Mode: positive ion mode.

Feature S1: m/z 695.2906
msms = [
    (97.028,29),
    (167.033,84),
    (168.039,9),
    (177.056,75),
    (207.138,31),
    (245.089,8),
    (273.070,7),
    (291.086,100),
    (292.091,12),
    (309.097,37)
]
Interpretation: Best ion formula, uncertain: C34H47O15+. A better scan would help confirm this. Confidence 0.66. Eluted at 8.0 min.
Peak formulas, by exact mass: 97.028 = C5H5O2+; 167.033 = C8H7O4+; 177.056 = C10H9O3+; 207.138 = C13H19O2+; 245.089 = C7H17O9+; 291.086 = C15H15O6+; 309.097 = C15H17O7+

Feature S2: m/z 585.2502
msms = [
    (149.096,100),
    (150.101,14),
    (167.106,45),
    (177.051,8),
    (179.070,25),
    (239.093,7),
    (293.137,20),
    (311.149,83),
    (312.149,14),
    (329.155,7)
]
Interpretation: Best ion formula, uncertain: C28H41O13+. Confidence 0.87. Eluted at 8.2 min.
Peak formulas, by exact mass: 149.096 = C10H13O+; 167.106 = C10H15O2+; 179.070 = C10H11O3+; 239.093 = C12H15O5+; 293.137 = C16H21O5+; 311.149 = C16H23O6+; 329.155 = C16H25O7+

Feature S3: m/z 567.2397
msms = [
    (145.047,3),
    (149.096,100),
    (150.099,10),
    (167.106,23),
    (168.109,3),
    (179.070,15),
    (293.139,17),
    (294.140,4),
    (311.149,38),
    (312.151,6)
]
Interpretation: Best ion formula, uncertain: C28H39O12+. Another ion of the same compound would help confirm this. Confidence 0.79. Eluted at 8.2 min.
Peak formulas, by exact mass: 149.096 = C10H13O+; 167.106 = C10H15O2+; 179.070 = C10H11O3+; 293.139 = C16H21O5+; 311.149 = C16H23O6+

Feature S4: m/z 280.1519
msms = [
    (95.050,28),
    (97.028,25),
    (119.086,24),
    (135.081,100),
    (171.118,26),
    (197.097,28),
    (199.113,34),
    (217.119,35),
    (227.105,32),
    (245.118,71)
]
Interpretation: Best ion formula, uncertain: C15H22NO4+. Confidence 0.89. Eluted at 9.5 min.
Peak formulas, by exact mass: 95.050 = C6H7O+; 97.028 = C5H5O2+; 119.086 = C9H11+; 135.081 = C9H11O+; 171.118 = C13H15+; 197.097 = C14H13O+ loss of CH9NO3; 199.113 = C14H15O+ loss of CH7NO3; 217.119 = C14H17O2+ loss of CH5NO2; 227.105 = C15H15O2+ loss of 2 H2O + NH3; 245.118 = C15H17O3+ loss of H2O + NH3

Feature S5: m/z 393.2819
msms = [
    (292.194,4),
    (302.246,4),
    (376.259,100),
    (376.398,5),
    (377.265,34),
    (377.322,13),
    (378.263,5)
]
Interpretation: Best ion formula, uncertain: C21H37N4O3+. Confidence 0.60. Eluted at 12.8 min.
Possible structures for C21H33N3O3 [M+NH4]+ (probability): CC(C)(C)C(=O)Nc1cc(NC(=O)C(C)(C)C)cc(NC(=O)C(C)(C)C)c1 0.28; not listed 0.72
Peak formulas, by exact mass: 376.259 = C21H34N3O3+ loss of NH3

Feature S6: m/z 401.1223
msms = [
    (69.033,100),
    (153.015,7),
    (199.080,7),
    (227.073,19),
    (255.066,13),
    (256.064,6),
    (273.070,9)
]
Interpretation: Best ion formula, uncertain: C21H21O8+. Confidence 0.66. Eluted at 13.3 min.
Peak formulas, by exact mass: 69.033 = C4H5O+; 227.073 = C14H11O3+; 255.066 = C15H11O4+

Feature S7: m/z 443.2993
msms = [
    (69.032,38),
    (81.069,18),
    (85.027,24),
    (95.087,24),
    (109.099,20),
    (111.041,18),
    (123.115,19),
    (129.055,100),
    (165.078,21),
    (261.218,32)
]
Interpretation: A weak lead: FA 18:3 ester of mannitol, C24H42O7, [M+H]+. Confidence 0.59. Eluted at 15.5 min.
Peak formulas, by exact mass: 69.032 = C4H5O+; 81.069 = C6H9+; 85.027 = C4H5O2+; 95.087 = C7H11+; 129.055 = C6H9O3+

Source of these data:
Organism: Myoporum platycarpum
MS platform: micrOTOF-Q II
Material: leaf extract
Phylogenetic clade: ag
Setting: widespread
Project: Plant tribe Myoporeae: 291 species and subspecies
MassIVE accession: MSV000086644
